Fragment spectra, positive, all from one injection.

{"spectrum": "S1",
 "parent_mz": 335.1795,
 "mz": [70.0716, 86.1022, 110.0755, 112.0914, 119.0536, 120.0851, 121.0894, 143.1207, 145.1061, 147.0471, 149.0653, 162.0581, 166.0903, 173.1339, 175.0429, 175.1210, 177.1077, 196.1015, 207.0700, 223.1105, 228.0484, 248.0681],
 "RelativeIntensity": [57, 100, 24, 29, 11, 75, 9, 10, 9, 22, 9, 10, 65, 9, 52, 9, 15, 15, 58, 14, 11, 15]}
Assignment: Not annotated. It comes off at 212 s.

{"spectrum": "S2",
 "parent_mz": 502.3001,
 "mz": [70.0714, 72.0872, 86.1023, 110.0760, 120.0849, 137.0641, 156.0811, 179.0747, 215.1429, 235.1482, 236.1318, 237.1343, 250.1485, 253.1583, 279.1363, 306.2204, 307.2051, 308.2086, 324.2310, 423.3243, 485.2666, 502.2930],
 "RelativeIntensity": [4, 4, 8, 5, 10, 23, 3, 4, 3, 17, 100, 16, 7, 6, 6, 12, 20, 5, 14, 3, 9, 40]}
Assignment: Formula candidates: C29H44NO4S+ (score 0.18, explains 82%). It comes off at 218 s.

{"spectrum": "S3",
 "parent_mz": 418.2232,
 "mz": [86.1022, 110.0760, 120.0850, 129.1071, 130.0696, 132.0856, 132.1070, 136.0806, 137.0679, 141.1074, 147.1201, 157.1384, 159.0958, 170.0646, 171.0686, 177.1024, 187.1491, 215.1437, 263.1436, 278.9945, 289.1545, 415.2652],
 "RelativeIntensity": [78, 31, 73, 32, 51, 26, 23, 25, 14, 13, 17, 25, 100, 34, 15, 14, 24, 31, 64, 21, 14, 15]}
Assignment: Losses from the precursor: C8H13NO5 to 215.1437. It comes off at 217 s.

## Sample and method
Organism: Mus musculus
Acquired on: impact
Preparation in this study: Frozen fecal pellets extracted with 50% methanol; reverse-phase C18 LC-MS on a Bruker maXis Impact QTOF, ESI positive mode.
Time: day 14 post-infection
Health: Chagas disease (infected)
Latitude and longitude as deposited: 32.84 N, 117.26 W
Infection phase: post
Treatment: Trypanosoma cruzi infection (CL+Luc)
Method: LC-MS C18 positive ESI, maXis Impact
Material: feces
Extract: 50% methanol
Keywords: Chagas, fecal, Trypanosoma cruzi
